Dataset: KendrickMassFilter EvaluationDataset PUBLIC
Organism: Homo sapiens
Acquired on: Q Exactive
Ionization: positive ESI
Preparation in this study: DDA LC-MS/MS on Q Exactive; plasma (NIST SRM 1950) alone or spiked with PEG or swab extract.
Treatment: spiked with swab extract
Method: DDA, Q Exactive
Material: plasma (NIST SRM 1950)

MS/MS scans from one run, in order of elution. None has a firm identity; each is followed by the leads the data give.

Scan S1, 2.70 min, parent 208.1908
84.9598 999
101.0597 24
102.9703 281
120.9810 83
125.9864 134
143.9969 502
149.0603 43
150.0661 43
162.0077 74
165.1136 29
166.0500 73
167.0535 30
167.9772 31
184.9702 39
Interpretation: Best ion formula, uncertain: C10H26NO3+. The call may need more than this one scan. Much of the strong signal is not assigned to this ion.

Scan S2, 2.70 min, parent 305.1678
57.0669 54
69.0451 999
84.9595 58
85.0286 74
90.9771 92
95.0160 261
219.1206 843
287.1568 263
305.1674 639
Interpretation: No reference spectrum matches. Candidate ion formulas, none certain: C17H25N2OS+ 0.65. The first would be C17H24N2OS as [M+H]+. Under C17H25N2OS+: assigned ions: 287.1568 C17H23N2S+, 219.1206 C14H19S+, 69.0451 C3H5N2+. Precursor loses H2O to 287.1568.

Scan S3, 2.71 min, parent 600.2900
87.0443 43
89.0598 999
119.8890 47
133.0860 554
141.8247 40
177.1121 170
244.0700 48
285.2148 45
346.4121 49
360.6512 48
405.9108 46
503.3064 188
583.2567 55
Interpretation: Tentatively O=S(=O)(O)OCCOCCOCCOCCOCCOCCOCCOCCOCCOCCOCCO (C22H46O15S, [M+NH4]+). Estimated probability 0.64.
Candidates for C22H46O15S [M+NH4]+, with the chance of each: O=S(=O)(O)OCCOCCOCCOCCOCCOCCOCCOCCOCCOCCOCCO (64%); not listed (36%)
Peak formulas, by exact mass: 87.0443 C4H7O2+; 89.0598 C4H9O2+; 133.0860 C6H13O3+; 177.1121 C8H17O4+; 503.3064 C22H47O12+ (H3NO3S lost)

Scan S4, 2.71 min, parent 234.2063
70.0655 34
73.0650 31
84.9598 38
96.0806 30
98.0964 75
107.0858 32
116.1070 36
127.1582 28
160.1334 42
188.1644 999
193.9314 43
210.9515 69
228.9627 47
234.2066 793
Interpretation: Tentatively 2-ethoxy-N,N-bis(2-ethoxyethyl)ethanamine, CCOCCN(CCOCC)CCOCC (C12H27NO3, [M+H]+). Estimated probability 0.54.
Candidates for C12H27NO3 [M+H]+, with the chance of each: 2-ethoxy-N,N-bis(2-ethoxyethyl)ethanamine, CCOCCN(CCOCC)CCOCC (54%); not listed (46%)
Peak formulas, by exact mass: 98.0964 C6H12N+; 160.1334 C8H18NO2+ (C4H10O lost); 188.1644 C10H22NO2+ (C2H6O lost); 234.2066 C12H28NO3+ precursor

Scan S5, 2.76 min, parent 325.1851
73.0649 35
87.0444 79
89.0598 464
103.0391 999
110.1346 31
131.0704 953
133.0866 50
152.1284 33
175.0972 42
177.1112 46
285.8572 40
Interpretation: Tentatively CCOC(=O)COCCOCCOCCOCCOCCO (C14H28O8, [M+H]+). Estimated probability 0.52.
Candidates for C14H28O8 [M+H]+, with the chance of each: CCOC(=O)COCCOCCOCCOCCOCCO (52%); formylmethyl hexaethylene glycol, O=CCOCCOCCOCCOCCOCCOCCO (3%); not listed (45%)
Peak formulas, by exact mass: 87.0444 C4H7O2+; 89.0598 C4H9O2+; 103.0391 C4H7O3+; 131.0704 C6H11O3+; 133.0866 C6H13O3+; 175.0972 C8H15O4+

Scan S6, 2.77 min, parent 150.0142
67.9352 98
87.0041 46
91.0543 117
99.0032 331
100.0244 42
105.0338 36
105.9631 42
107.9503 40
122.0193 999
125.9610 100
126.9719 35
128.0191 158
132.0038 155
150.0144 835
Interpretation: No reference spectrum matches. Formula: undetermined. Precursor loses H2O to 132.0038, CO to 122.0193.

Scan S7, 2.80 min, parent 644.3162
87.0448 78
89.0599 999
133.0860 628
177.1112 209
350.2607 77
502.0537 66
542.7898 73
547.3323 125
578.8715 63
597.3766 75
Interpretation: Tentatively O=S(=O)(O)OCCOCCOCCOCCOCCOCCOCCOCCOCCOCCOCCOCCO (C24H50O16S, [M+NH4]+). Estimated probability 0.62.
Candidates for C24H50O16S [M+NH4]+, with the chance of each: O=S(=O)(O)OCCOCCOCCOCCOCCOCCOCCOCCOCCOCCOCCOCCO (62%); not listed (38%)
Peak formulas, by exact mass: 87.0448 C4H7O2+; 89.0599 C4H9O2+; 133.0860 C6H13O3+; 547.3323 C24H51O13+ (H3NO3S lost)

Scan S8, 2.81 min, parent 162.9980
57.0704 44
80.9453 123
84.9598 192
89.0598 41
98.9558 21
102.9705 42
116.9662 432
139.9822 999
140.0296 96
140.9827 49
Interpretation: Reads as inorganic or metal-containing ion. Estimated probability 0.80.

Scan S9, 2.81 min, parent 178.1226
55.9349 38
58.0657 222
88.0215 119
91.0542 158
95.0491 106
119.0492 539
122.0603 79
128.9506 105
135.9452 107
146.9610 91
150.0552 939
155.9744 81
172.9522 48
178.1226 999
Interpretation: Ion C11H16NO+, likely [M+H]+ of C11H15NO; structure open.

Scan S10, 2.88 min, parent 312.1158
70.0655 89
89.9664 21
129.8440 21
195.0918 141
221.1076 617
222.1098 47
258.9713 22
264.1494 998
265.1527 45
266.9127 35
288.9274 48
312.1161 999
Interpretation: [M+H]+ of C17H17N3OS, probably 6-piperazin-1-ylbenzo[b][1,4]benzothiazepine 11-oxide, O=S1c2ccccc2N=C(N2CCNCC2)c2ccccc21. Class: Benzothiazepines. Estimated probability 0.76.
Candidates for C17H17N3OS [M+H]+, with the chance of each: 6-piperazin-1-ylbenzo[b][1,4]benzothiazepine 11-oxide, O=S1c2ccccc2N=C(N2CCNCC2)c2ccccc21 (76%); not listed (24%)
Peak formulas, by exact mass: 70.0655 C4H8N+; 195.0918 C13H11N2+; 221.1076 C15H13N2+ (C2H5NOS lost); 264.1494 C17H18N3+ (OS lost); 312.1161 C17H18N3OS+ precursor

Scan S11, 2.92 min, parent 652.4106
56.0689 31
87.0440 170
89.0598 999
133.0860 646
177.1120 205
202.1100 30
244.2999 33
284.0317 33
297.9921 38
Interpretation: Tentatively HO-PEG14-OH, OCCOCCOCCOCCOCCOCCOCCOCCOCCOCCOCCOCCOCCOCCO (C28H58O15, [M+NH4]+). Estimated probability 0.61.
Candidates for C28H58O15 [M+NH4]+, with the chance of each: HO-PEG14-OH, OCCOCCOCCOCCOCCOCCOCCOCCOCCOCCOCCOCCOCCOCCO (61%); not listed (39%)
Peak formulas, by exact mass: 87.0440 C4H7O2+; 89.0598 C4H9O2+; 133.0860 C6H13O3+; 177.1120 C8H17O4+

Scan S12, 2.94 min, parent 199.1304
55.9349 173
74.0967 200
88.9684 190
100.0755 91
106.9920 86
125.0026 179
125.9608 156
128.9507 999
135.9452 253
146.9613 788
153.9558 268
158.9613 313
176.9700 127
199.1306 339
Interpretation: Best ion formula, uncertain: C9H20NaO3+. Another ion of the same compound would help confirm this. Much of the strong signal is not assigned to this ion.

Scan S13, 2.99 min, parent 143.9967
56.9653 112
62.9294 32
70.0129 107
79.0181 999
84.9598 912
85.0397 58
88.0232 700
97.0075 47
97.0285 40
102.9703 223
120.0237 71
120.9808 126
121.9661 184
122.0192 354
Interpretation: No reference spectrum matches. Formula: undetermined. Small ions: 79.0181 C5H3O+.

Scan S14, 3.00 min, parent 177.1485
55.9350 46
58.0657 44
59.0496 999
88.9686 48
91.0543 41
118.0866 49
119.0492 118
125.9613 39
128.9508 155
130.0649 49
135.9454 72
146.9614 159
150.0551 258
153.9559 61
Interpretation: Best ion formula, uncertain: C9H21O3+. Estimated probability 0.85.
Peak formulas, by exact mass: 59.0496 C3H7O+

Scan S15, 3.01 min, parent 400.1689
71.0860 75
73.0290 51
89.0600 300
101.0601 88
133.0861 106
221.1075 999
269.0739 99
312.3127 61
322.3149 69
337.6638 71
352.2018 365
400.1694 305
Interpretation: [M+H]+ of C21H25N3O3S, probably Quetiapine Sulfoxide, [O-][S+]1c2ccccc2N=C(N2CCN(CCOCCO)CC2)c2ccccc21. Estimated probability 0.73.
Candidates for C21H25N3O3S [M+H]+, with the chance of each: Quetiapine Sulfoxide, [O-][S+]1c2ccccc2N=C(N2CCN(CCOCCO)CC2)c2ccccc21 (73%); [O-][N+]1(CCOCCO)CCN(C2=Nc3ccccc3Sc3ccccc32)CC1 (3%); not listed (24%)
Peak formulas, by exact mass: 71.0860 C5H11+; 73.0290 C3H5O2+; 101.0601 C5H9O2+; 221.1075 C15H13N2+; 269.0739 C15H13N2OS+; 352.2018 C21H26N3O2+ (OS lost); 400.1694 C21H26N3O3S+ precursor

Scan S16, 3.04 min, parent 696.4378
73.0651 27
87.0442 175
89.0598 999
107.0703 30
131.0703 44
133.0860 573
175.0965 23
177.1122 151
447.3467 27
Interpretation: [M+NH4]+ of C30H62O16, probably HO-PEG15-OH, OCCOCCOCCOCCOCCOCCOCCOCCOCCOCCOCCOCCOCCOCCOCCO. Estimated probability 0.89.
Candidates for C30H62O16 [M+NH4]+, with the chance of each: HO-PEG15-OH, OCCOCCOCCOCCOCCOCCOCCOCCOCCOCCOCCOCCOCCOCCOCCO (89%); not listed (11%)
Peak formulas, by exact mass: 87.0442 C4H7O2+; 89.0598 C4H9O2+ from *CCOCCO; 131.0703 C6H11O3+; 133.0860 C6H13O3+ from *CCOCCOCCO; 177.1122 C8H17O4+ from *CCOCCOCCOCCO

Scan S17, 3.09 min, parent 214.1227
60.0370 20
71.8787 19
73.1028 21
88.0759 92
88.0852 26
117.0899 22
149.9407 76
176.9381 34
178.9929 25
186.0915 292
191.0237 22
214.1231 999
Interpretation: Ion C14H16NO+, likely [M+H]+ of C14H15NO; structure open. Estimated probability 0.87.
Peak formulas, by exact mass: 88.0759 C4H10NO+; 186.0915 C12H12NO+ (C2H4 lost); 214.1231 C14H16NO+ precursor

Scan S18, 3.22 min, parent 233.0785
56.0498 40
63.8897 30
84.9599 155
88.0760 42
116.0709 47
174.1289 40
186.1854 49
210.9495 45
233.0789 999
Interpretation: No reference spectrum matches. Formula: undetermined. Small ions: 116.0709 C5H10NO2+, 88.0760 C4H10NO+, 56.0498 C3H6N+.

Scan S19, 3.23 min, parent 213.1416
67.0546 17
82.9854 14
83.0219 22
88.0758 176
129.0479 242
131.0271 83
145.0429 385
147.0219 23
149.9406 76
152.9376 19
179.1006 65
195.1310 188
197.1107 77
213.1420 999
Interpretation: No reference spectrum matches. Formula: undetermined. Precursor loses H2O to 195.1310.

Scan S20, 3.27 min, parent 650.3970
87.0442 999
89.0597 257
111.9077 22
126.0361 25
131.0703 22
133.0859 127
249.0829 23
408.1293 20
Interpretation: [M+NH4]+ of C28H56O15, probably CC(=O)OCCOCCOCCOCCOCCOCCOCCOCCOCCOCCOCCOCCOCCO. Estimated probability 0.75.
Candidates for C28H56O15 [M+NH4]+, with the chance of each: CC(=O)OCCOCCOCCOCCOCCOCCOCCOCCOCCOCCOCCOCCOCCO (75%); not listed (25%)
Peak formulas, by exact mass: 87.0442 C4H7O2+; 89.0597 C4H9O2+; 133.0859 C6H13O3+

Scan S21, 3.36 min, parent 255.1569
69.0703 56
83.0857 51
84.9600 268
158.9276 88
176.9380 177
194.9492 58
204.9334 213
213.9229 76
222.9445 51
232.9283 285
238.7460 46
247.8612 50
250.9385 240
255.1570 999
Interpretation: Reads as inorganic or metal-containing ion. Estimated probability 0.80.

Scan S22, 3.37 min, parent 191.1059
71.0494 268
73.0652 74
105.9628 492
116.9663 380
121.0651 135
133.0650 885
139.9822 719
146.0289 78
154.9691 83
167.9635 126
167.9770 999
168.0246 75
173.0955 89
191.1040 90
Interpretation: Best ion formula, uncertain: C12H15O2+. Much of the strong signal is not assigned to this ion.

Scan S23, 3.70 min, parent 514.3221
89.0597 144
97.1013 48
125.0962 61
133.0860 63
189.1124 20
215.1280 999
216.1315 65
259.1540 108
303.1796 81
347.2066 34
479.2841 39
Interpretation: Ion C23H48NO11+, likely [M+NH4]+ of C23H44O11; structure open. Estimated probability 0.87.
Candidates for C23H44O11 [M+NH4]+, with the chance of each: O=C(O)CCCCCCCC(=O)OCCOCCOCCOCCOCCOCCOCCO (in silico) (15%); O=C(CCCCCCCC(=O)OCCOCCOCCOCCO)OCCOCCOCCO (in silico) (7%); not listed (78%)
Peak formulas, by exact mass: 89.0597 C4H9O2+; 97.1013 C7H13+; 125.0962 C8H13O+; 133.0860 C6H13O3+; 215.1280 C11H19O4+; 259.1540 C13H23O5+

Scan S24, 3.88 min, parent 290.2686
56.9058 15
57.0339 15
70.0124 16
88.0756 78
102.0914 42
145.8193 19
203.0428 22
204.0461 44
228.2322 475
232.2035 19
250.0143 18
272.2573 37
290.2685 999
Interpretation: Ion C16H36NO3+, likely [M+H]+ of C16H35NO3; structure open. Estimated probability 0.79.
Candidates for C16H35NO3 [M+H]+, with the chance of each: N,N-bis(2-hydroxyethyl)dodecan-1-amine oxide, CCCCCCCCCCCC[N+]([O-])(CCO)CCO (23%); 2-[decyl-[2-(2-hydroxyethoxy)ethyl]amino]ethanol, CCCCCCCCCCN(CCO)CCOCCO (21%); 1-[bis(2-hydroxyethyl)amino]dodecan-2-ol, CCCCCCCCCCC(O)CN(CCO)CCO (5%); not listed (51%)
Peak formulas, by exact mass: 88.0756 C4H10NO+; 102.0914 C5H12NO+; 228.2322 C14H30NO+ (C2H6O2 lost); 290.2685 C16H36NO3+ precursor

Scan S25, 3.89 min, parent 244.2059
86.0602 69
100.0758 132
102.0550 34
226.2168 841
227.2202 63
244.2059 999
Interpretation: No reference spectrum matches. Formula: undetermined.

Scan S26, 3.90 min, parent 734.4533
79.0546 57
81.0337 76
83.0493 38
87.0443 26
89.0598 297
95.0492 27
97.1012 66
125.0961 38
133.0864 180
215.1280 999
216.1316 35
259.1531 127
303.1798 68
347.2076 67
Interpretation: Ion C33H68NO16+, likely [M+NH4]+ of C33H64O16; structure open. Estimated probability 0.85.
Peak formulas, by exact mass: 79.0546 C6H7+; 81.0337 C5H5O+; 89.0598 C4H9O2+; 97.1012 C7H13+; 133.0864 C6H13O3+; 215.1280 C11H19O4+; 303.1798 C15H27O6+; 347.2076 C17H31O7+

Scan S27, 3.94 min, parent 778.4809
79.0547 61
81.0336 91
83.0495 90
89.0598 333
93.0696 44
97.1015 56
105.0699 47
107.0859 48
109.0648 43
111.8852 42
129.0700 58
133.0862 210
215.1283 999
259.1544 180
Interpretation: Ion C35H72NO17+, likely [M+NH4]+ of C35H68O17; structure open. Estimated probability 0.73.
Candidates for C35H68O17 [M+NH4]+, with the chance of each: O=C(O)CCCCCCCC(=O)OCCOCCOCCOCCOCCOCCOCCOCCOCCOCCOCCOCCOCCO (in silico) (22%); not listed (78%)
Peak formulas, by exact mass: 79.0547 C6H7+; 81.0336 C5H5O+; 83.0495 C5H7O+; 89.0598 C4H9O2+; 93.0696 C7H9+; 97.1015 C7H13+; 105.0699 C8H9+; 107.0859 C8H11+; 109.0648 C7H9O+; 129.0700 C10H9+; 133.0862 C6H13O3+; 215.1283 C11H19O4+; 259.1544 C13H23O5+

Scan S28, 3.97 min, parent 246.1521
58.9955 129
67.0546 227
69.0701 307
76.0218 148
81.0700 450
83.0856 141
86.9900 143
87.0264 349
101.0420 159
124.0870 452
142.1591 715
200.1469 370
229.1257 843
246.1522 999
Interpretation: Tentatively 2-octyl-1,3-thiazolidine-4-carboxylic acid, CCCCCCCCC1NC(C(=O)O)CS1 (C12H23NO2S, [M+H]+). Estimated probability 0.70.
Candidates for C12H23NO2S [M+H]+, with the chance of each: 2-octyl-1,3-thiazolidine-4-carboxylic acid, CCCCCCCCC1NC(C(=O)O)CS1 (70%); not listed (30%)
Peak formulas, by exact mass: 58.9955 C2H3S+; 67.0546 C5H7+; 69.0701 C5H9+; 76.0218 C2H6NS+; 81.0700 C6H9+; 83.0856 C6H11+; 86.9900 C3H3OS+; 87.0264 C4H7S+; 101.0420 C5H9S+; 142.1591 C9H20N+; 200.1469 C11H22NS+ (CH2O2 lost); 229.1257 C12H21O2S+ (NH3 lost); 246.1522 C12H24NO2S+ precursor

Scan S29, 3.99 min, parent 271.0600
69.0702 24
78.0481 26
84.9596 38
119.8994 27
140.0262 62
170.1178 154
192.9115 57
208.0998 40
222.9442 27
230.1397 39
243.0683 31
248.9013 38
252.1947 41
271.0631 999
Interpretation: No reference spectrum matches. Formula: undetermined. Small ions: 69.0702 C5H9+.
